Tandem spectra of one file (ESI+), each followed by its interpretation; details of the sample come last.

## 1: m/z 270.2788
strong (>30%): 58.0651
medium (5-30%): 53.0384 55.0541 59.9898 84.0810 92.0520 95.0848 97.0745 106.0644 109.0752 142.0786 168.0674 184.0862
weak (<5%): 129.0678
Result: Composition C17H36NO+; not identified further. This scan alone may not settle the call. It comes off at 359 s.
Peaks: 53.0384: C4H5+; 55.0541: C4H7+; 58.0651: C3H8N+; 84.0810: C5H10N+; 95.0848: C7H11+

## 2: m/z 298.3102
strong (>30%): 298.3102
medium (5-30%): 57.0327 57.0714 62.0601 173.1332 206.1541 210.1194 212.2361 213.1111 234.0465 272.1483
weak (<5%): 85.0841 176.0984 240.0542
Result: Likely formula C19H39NO ([M+H]+, ion C19H40NO+). It comes off at 359 s.

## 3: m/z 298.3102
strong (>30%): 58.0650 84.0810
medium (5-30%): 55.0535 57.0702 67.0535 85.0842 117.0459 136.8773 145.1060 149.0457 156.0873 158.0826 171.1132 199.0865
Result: Likely formula C19H39NO ([M+H]+, ion C19H40NO+). It comes off at 360 s.
Peaks: 55.0535: C4H7+; 57.0702: C4H9+; 58.0650: C3H8N+; 67.0535: C5H7+; 84.0810: C5H10N+

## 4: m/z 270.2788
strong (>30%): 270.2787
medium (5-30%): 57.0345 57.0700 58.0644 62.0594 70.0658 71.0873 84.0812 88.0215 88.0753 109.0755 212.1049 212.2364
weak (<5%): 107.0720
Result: Likely formula C17H35NO ([M+H]+, ion C17H36NO+). It comes off at 360 s.
Ranked candidates for C17H35NO [M+H]+: 4-tridecylmorpholine, CCCCCCCCCCCCCN1CCOCC1 (38%); 4-(11-methyldodecyl)morpholine, CC(C)CCCCCCCCCCN1CCOCC1 (3%); 4-(10-methyldodecyl)morpholine, CCC(C)CCCCCCCCCN1CCOCC1 (3%); other (56%)
Peaks: 57.0700: C4H9+; 58.0644: C3H8N+; 62.0594: C2H8NO+; 70.0658: C4H8N+; 84.0812: C5H10N+; 88.0753: C4H10NO+; 212.2364: C14H30N+; 270.2787: C17H36NO+ precursor

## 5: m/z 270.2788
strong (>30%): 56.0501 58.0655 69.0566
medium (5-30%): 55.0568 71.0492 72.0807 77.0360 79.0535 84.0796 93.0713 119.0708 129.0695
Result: Tentative composition C17H36NO+. It comes off at 361 s.
Peaks: 56.0501: C3H6N+; 58.0655: C3H8N+; 71.0492: C4H7O+; 72.0807: C4H10N+; 79.0535: C6H7+; 84.0796: C5H10N+

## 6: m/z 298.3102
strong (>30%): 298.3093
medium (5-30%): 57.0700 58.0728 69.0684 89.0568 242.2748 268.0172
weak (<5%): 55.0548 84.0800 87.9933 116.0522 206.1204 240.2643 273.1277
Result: Tentative composition C19H40NO+. It comes off at 361 s.

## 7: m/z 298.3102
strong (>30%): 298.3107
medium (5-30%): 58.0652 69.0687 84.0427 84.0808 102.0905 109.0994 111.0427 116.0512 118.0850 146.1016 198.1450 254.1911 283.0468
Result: Likely formula C19H39NO ([M+H]+, ion C19H40NO+). It comes off at 362 s.

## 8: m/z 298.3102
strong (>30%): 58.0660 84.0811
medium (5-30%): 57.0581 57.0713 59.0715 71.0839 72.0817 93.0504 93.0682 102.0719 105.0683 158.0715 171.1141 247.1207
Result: Tentative composition C19H40NO+. This scan alone may not settle the call. It comes off at 362 s.

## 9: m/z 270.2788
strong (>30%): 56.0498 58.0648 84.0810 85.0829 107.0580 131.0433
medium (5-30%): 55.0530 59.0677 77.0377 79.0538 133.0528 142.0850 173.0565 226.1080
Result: Tentative composition C17H36NO+. It comes off at 363 s.
Peaks: 56.0498: C3H6N+; 58.0648: C3H8N+; 79.0538: C6H7+; 84.0810: C5H10N+

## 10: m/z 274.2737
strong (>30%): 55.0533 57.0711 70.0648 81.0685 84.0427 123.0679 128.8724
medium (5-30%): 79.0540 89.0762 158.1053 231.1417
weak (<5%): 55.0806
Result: Tentative composition C16H36NO2+. It comes off at 363 s.

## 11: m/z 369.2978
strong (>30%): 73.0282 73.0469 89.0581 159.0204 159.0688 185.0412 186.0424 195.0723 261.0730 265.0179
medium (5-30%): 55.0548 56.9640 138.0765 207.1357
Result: Low-mass fragments fit 73.0282 C3H5O2+, 55.0548 C4H7+. No confident formula. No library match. It comes off at 364 s.

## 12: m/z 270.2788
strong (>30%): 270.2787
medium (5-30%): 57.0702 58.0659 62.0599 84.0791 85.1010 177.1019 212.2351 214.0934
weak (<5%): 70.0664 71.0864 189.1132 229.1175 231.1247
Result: Tentative composition C17H36NO+. It comes off at 364 s.
Peaks: 57.0702: C4H9+; 58.0659: C3H8N+; 62.0599: C2H8NO+; 85.1010: C6H13+; 270.2787: C17H36NO+ precursor

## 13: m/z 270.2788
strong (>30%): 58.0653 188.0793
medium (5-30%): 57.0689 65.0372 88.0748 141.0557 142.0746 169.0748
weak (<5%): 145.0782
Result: Tentative composition C17H36NO+. It comes off at 364 s.
Peaks: 57.0689: C4H9+; 58.0653: C3H8N+; 88.0748: C4H10NO+

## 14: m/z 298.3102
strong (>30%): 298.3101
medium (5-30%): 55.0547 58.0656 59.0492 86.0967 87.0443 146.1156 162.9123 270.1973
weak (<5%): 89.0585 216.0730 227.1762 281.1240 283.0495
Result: Likely formula C19H39NO ([M+H]+, ion C19H40NO+). It comes off at 364 s.

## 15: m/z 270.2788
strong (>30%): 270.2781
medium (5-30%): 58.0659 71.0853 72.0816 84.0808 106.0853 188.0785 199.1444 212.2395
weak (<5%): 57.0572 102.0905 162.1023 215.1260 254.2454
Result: Composition C17H36NO+; not identified further. This scan alone may not settle the call. It comes off at 365 s.

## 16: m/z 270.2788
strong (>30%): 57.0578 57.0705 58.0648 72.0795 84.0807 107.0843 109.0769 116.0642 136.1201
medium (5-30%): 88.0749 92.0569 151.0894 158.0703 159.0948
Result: Likely formula C17H35NO ([M+H]+, ion C17H36NO+). It comes off at 365 s.
Ranked candidates for C17H35NO [M+H]+: 4-tridecylmorpholine, CCCCCCCCCCCCCN1CCOCC1 (30%); other (70%)
Peaks: 57.0705: C4H9+; 58.0648: C3H8N+; 84.0807: C5H10N+; 88.0749: C4H10NO+; 107.0843: C8H11+

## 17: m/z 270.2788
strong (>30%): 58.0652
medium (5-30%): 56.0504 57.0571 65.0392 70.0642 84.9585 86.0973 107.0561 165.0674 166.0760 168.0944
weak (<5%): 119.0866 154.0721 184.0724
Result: Likely formula C17H36NO ([M]+, ion C17H36NO+). This scan alone may not settle the call. It comes off at 365 s.
Ranked candidates for C17H36NO [M]+: dodecyl-[(E)-3-hydroxyprop-1-enyl]-dimethylazanium, CCCCCCCCCCCC[N+](C)(C)C=CCO (24%); dodecyl-dimethyl-(oxiran-2-ylmethyl)azanium, CCCCCCCCCCCC[N+](C)(C)CC1CO1 (9%); dodecyl-dimethyl-(2-oxopropyl)azanium, CCCCCCCCCCCC[N+](C)(C)CC(C)=O (3%); other (64%)
Peaks: 58.0652: C3H8N+; 65.0392: C5H5+; 70.0642: C4H8N+

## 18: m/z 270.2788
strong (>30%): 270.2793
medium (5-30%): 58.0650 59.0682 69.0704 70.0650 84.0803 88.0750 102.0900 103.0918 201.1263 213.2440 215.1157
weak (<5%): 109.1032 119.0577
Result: Tentative composition C17H36NO+. It comes off at 367 s.
Ranked candidates for C17H35NO [M+H]+: Capsi-amide, CC(=O)NCCCCCCCCCCCCC(C)C (4%); N,3-dimethyl-N-(oxiran-2-ylmethyl)dodecan-1-amine, CCCCCCCCCC(C)CCN(C)CC1CO1 (4%); 3-[4-(2-ethyl-3-methylhexyl)piperidin-1-yl]propan-1-ol, CCCC(C)C(CC)CC1CCN(CCCO)CC1 (3%); other (89%)
Peaks: 58.0650: C3H8N+; 69.0704: C5H9+; 70.0650: C4H8N+; 84.0803: C5H10N+; 88.0750: C4H10NO+; 102.0900: C5H12NO+; 270.2793: C17H36NO+ precursor

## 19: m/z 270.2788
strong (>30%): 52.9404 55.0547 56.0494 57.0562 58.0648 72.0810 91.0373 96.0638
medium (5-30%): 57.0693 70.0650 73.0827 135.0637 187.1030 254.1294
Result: Tentative composition C17H36NO+. It comes off at 367 s.
Peaks: 55.0547: C4H7+; 56.0494: C3H6N+; 57.0693: C4H9+; 58.0648: C3H8N+; 70.0650: C4H8N+; 72.0810: C4H10N+

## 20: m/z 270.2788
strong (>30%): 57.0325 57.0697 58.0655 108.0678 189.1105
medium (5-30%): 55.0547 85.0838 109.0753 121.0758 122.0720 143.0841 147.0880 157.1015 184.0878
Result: Likely formula C17H35NO ([M+H]+, ion C17H36NO+). It comes off at 368 s.

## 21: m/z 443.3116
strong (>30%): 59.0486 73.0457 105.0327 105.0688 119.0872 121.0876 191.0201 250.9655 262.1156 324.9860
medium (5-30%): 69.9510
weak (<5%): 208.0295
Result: Low-mass fragments fit 105.0688 C8H9+, 59.0486 C3H7O+. No confident formula. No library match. It comes off at 368 s.

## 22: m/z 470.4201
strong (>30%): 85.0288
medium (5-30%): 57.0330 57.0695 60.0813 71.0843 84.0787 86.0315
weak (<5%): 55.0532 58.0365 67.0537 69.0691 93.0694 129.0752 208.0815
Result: Probably CAR 21:0, C28H55NO4, as [M+H]+. It comes off at 369 s.
Peaks: 57.0330: C3H5O+; 57.0695: C4H9+; 60.0813: C3H10N+; 85.0288: C4H5O2+

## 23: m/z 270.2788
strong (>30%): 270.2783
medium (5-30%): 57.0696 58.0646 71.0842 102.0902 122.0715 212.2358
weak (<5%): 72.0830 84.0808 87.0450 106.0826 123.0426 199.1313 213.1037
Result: [M+H]+ of C17H35NO; a weak lead is 4-tridecylmorpholine, CCCCCCCCCCCCCN1CCOCC1 or something close to it. This scan alone may not settle the call. It comes off at 369 s.
Ranked candidates for C17H35NO [M+H]+: 4-tridecylmorpholine, CCCCCCCCCCCCCN1CCOCC1 (66%); 4-(11-methyldodecyl)morpholine, CC(C)CCCCCCCCCCN1CCOCC1 (3%); other (31%)
Peaks: 57.0696: C4H9+; 58.0646: C3H8N+; 84.0808: C5H10N+; 102.0902: C5H12NO+; 212.2358: C14H30N+; 270.2783: C17H36NO+ precursor

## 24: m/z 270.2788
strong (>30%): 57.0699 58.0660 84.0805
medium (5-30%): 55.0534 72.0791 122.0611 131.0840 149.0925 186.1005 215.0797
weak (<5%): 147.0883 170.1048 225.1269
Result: [M+H]+ of C17H35NO; a weak lead is 4-tridecylmorpholine, CCCCCCCCCCCCCN1CCOCC1 or something close to it. This scan alone may not settle the call. It comes off at 370 s.
Ranked candidates for C17H35NO [M+H]+: 4-tridecylmorpholine, CCCCCCCCCCCCCN1CCOCC1 (54%); other (46%)
Peaks: 55.0534: C4H7+; 57.0699: C4H9+; 84.0805: C5H10N+

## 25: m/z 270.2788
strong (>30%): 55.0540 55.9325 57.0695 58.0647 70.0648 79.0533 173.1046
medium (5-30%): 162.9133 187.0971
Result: [M+H]+ of C17H35NO; a weak lead is 4-tridecylmorpholine, CCCCCCCCCCCCCN1CCOCC1 or something close to it. It comes off at 370 s.
Ranked candidates for C17H35NO [M+H]+: 4-tridecylmorpholine, CCCCCCCCCCCCCN1CCOCC1 (59%); other (41%)
Peaks: 55.0540: C4H7+; 57.0695: C4H9+; 58.0647: C3H8N+; 70.0648: C4H8N+; 79.0533: C6H7+

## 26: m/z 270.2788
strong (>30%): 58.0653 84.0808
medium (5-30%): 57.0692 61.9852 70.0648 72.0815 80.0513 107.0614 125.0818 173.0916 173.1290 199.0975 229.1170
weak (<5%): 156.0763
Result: Likely formula C17H35NO ([M+H]+, ion C17H36NO+). This scan alone may not settle the call. It comes off at 371 s.
Peaks: 57.0692: C4H9+; 58.0653: C3H8N+; 70.0648: C4H8N+; 72.0815: C4H10N+; 84.0808: C5H10N+

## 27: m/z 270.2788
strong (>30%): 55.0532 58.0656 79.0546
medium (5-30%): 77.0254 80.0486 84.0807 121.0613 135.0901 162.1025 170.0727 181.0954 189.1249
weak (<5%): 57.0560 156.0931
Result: Composition C17H36NO+; not identified further. This scan alone may not settle the call. It comes off at 371 s.
Peaks: 55.0532: C4H7+; 58.0656: C3H8N+; 79.0546: C6H7+; 84.0807: C5H10N+

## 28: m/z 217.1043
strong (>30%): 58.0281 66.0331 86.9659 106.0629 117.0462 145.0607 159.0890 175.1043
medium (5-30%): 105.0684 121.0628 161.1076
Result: Low-mass fragments fit 66.0331 C4H4N+, 58.0281 C2H4NO+. No confident formula. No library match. It comes off at 371 s.

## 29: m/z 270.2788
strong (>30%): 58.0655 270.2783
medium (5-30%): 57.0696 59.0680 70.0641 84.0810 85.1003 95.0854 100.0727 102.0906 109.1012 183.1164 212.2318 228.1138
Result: Likely formula C17H35NO ([M+H]+, ion C17H36NO+). It comes off at 372 s.
Peaks: 57.0696: C4H9+; 58.0655: C3H8N+; 70.0641: C4H8N+; 84.0810: C5H10N+; 85.1003: C6H13+; 95.0854: C7H11+; 102.0906: C5H12NO+; 109.1012: C8H13+; 270.2783: C17H36NO+ precursor

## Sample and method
Species: Tunicata
Mass spectrometer: 6545 Q-TOF LC/MS
Preparation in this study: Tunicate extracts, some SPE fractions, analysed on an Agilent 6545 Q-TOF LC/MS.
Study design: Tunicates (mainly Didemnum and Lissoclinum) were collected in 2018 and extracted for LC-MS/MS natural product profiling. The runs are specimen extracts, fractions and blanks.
Method: Agilent 6545 Q-TOF LC/MS
Material: tunicate
Title: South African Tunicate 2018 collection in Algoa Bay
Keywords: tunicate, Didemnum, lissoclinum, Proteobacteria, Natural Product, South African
